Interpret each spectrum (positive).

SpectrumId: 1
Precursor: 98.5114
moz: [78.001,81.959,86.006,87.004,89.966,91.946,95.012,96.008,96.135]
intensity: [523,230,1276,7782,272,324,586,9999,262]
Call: No confident formula. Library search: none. Retention time: 358 s.

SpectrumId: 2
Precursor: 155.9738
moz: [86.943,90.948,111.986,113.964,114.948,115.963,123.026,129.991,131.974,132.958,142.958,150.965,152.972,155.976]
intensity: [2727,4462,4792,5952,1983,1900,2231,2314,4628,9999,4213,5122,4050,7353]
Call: Likely inorganic or metal-containing ion. Retention time: 358 s.

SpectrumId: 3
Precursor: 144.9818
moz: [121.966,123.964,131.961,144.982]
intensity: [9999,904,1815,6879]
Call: Likely inorganic or metal-containing ion. Retention time: 359 s.

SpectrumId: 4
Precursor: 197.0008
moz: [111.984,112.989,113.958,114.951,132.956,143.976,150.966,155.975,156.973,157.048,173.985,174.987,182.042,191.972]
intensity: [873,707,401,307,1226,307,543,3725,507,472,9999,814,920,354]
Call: Likely inorganic or metal-containing ion. Retention time: 360 s.

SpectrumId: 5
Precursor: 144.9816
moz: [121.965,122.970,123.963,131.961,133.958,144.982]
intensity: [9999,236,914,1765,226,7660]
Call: Likely inorganic or metal-containing ion. Retention time: 360 s.

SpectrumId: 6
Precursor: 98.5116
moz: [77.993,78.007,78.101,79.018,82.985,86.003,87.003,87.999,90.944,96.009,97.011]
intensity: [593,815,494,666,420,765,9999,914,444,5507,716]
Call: No confident formula. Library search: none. Retention time: 360 s.

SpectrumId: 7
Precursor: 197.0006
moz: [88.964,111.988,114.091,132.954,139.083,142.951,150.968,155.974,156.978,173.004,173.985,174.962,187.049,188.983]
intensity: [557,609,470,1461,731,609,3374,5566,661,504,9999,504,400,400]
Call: Likely inorganic or metal-containing ion. Retention time: 361 s.

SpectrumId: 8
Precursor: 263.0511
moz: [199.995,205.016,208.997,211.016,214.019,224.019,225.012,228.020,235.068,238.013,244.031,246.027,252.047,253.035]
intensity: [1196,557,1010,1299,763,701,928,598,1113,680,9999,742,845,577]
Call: Formula candidates: C8H11N2O8+ 0.12. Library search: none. Retention time: 361 s.

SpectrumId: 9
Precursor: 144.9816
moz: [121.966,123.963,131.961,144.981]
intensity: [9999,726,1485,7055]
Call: Likely inorganic or metal-containing ion. Retention time: 361 s.

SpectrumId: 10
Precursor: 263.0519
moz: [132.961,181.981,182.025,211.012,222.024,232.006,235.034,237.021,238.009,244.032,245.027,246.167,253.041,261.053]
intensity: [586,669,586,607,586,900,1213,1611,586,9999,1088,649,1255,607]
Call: Formula candidates: C8H11N2O8+ 0.08. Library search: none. Retention time: 362 s.

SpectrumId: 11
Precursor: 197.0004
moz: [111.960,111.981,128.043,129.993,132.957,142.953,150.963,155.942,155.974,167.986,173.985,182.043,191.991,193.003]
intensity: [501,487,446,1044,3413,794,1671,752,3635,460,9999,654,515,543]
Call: Likely inorganic or metal-containing ion. Retention time: 362 s.

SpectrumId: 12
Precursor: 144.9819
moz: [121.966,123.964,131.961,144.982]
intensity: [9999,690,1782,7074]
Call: Likely inorganic or metal-containing ion. Retention time: 363 s.

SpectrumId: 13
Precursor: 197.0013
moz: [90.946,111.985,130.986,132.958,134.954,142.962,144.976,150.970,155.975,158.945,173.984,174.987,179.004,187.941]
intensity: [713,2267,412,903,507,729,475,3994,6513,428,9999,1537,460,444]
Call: Likely inorganic or metal-containing ion. Retention time: 363 s.

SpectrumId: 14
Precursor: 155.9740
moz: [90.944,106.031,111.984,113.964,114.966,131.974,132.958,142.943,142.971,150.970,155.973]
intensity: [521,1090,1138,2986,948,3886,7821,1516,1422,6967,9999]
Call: Likely inorganic or metal-containing ion. Retention time: 364 s.

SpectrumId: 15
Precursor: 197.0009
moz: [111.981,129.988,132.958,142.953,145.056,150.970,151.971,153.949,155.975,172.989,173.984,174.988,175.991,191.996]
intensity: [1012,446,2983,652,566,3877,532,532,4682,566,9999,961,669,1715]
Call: Likely inorganic or metal-containing ion. Retention time: 364 s.

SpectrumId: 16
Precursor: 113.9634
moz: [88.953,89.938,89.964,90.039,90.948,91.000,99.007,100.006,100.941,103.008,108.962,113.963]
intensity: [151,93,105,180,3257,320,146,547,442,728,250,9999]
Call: Likely inorganic or metal-containing ion. Retention time: 365 s.

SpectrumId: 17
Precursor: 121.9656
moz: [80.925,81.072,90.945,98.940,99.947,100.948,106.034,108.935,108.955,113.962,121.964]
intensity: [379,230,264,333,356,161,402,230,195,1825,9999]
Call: Likely inorganic or metal-containing ion. This scan alone may not settle the call. Retention time: 365 s.

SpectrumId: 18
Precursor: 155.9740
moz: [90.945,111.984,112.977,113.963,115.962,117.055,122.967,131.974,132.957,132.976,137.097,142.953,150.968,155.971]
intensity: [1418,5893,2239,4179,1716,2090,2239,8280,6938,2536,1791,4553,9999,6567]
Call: Likely inorganic or metal-containing ion. Retention time: 365 s.

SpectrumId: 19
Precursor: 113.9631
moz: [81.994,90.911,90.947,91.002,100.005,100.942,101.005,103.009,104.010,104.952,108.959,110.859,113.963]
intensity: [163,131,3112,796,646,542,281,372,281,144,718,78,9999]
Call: Likely inorganic or metal-containing ion. This scan alone may not settle the call. Retention time: 366 s.

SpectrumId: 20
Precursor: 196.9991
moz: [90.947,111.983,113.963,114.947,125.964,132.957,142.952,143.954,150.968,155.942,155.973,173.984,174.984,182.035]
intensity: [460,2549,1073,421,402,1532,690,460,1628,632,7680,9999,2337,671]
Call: Likely inorganic or metal-containing ion. Retention time: 366 s.

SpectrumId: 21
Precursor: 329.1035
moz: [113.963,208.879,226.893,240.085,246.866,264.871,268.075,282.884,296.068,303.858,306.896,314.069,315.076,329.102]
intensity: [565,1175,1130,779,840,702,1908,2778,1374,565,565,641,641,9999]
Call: The ion is C18H17O6+. This scan alone may not settle the call. Retention time: 366 s.

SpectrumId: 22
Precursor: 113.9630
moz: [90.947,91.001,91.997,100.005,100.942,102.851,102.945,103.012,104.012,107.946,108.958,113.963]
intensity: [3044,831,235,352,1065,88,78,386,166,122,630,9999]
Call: Likely inorganic or metal-containing ion. This scan alone may not settle the call. Retention time: 367 s.

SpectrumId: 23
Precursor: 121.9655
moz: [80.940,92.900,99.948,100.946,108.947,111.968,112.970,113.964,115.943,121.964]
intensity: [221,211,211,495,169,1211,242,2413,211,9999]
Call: Likely inorganic or metal-containing ion. Retention time: 367 s.

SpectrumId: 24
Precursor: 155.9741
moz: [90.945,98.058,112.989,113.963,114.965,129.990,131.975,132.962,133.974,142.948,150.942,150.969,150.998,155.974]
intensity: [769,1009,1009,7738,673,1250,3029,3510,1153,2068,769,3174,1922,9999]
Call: Likely inorganic or metal-containing ion. Retention time: 367 s.

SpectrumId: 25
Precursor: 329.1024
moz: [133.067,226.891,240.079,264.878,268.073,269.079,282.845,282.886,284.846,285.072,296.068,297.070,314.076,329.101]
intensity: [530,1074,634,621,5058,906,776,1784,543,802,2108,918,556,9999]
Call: Ion C18H17O6+, likely [M+H]+ of C18H16O6; structure open. Retention time: 367 s.
Fragment ions: 269.079 C16H13O4+ loss of C2H4O2; 329.101 C18H17O6+ (precursor)

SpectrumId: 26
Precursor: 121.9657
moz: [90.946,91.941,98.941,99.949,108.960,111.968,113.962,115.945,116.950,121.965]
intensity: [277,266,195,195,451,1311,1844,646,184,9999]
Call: Likely inorganic or metal-containing ion. Retention time: 368 s.

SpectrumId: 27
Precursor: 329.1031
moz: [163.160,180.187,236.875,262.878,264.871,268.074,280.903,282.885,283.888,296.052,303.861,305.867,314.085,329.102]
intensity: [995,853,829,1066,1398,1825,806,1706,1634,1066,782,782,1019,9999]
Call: The ion is C18H17O6+. This scan alone may not settle the call. Retention time: 368 s.

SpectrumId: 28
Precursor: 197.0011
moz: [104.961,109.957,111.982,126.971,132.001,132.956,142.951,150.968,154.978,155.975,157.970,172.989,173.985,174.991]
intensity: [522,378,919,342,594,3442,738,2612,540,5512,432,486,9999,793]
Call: Likely inorganic or metal-containing ion. Retention time: 368 s.

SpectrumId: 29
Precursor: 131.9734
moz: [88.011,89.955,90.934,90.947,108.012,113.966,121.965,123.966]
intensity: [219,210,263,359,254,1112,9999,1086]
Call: Likely inorganic or metal-containing ion. Retention time: 369 s.

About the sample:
Sample origin: Citrus sinensis
MS platform: maXis 4G
Sample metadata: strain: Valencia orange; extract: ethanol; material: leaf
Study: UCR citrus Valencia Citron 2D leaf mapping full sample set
